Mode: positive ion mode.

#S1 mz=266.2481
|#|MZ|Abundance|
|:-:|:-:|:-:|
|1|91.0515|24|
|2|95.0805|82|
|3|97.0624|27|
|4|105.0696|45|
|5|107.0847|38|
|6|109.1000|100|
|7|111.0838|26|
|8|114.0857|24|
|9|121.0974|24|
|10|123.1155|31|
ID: Ion formula C17H32NO+; adduct and structure open. Much of the strong signal is not assigned to this ion. RT 18.4 min.

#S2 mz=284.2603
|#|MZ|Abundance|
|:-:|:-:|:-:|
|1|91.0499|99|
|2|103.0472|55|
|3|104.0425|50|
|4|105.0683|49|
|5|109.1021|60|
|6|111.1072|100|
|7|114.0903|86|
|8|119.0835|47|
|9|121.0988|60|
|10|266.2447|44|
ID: Ion formula probably C17H34NO2+. Much of the strong signal is not assigned to this ion. RT 18.5 min.

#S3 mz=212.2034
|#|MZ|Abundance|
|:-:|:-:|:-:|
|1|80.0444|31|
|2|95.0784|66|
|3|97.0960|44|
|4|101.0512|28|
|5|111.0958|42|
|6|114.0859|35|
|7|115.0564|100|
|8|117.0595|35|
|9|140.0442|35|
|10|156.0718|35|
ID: Not annotated. RT 18.5 min.

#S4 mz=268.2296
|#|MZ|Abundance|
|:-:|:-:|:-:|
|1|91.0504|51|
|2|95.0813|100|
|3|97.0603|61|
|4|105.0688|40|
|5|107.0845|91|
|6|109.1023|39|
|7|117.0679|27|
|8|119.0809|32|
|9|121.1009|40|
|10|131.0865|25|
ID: By mass alone: 109.1023 C8H13+. RT 18.5 min.

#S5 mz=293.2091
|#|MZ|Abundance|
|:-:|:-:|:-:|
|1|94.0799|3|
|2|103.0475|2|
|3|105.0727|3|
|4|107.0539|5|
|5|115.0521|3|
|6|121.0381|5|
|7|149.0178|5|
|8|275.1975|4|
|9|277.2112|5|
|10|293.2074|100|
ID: Mass differences fit H2O to 275.1975. RT 18.6 min.

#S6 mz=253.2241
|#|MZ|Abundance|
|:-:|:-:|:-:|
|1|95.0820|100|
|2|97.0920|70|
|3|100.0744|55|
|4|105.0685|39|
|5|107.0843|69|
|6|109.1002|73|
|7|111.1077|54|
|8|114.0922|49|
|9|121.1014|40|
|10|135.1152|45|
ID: Unknown. RT 18.6 min.

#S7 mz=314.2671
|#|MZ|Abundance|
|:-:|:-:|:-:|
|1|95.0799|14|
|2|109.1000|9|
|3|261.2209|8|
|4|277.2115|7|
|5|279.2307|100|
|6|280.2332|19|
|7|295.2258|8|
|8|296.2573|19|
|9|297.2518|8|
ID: Ion C18H36NO3+, likely [M+H]+ of C18H35NO3; structure open. RT 18.6 min.
Peak assignments: 109.1000 C8H13+ | 261.2209 C18H29O+ loss of 2 H2O + NH3 | 279.2307 C18H31O2+ loss of H2O + NH3 | 296.2573 C18H34NO2+ loss of H2O

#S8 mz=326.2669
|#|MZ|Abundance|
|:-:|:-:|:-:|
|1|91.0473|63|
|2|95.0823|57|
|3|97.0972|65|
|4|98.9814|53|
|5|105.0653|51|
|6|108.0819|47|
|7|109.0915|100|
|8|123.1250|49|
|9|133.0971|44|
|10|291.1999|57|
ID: By mass alone: 108.0819 C7H10N+. RT 18.7 min.

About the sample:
Sample origin: Bacteria (unidentified marine isolate)
Instrument: micrOTOF-Q II
Study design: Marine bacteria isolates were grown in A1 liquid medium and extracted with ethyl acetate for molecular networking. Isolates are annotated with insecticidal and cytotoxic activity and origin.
Sample: method: C18 reverse phase, ESI positive, micrOTOF-Q II; insecticidal activity class: C; medium: A1 liquid medium; material: bacterial culture extract; extract: ethyl acetate
Study: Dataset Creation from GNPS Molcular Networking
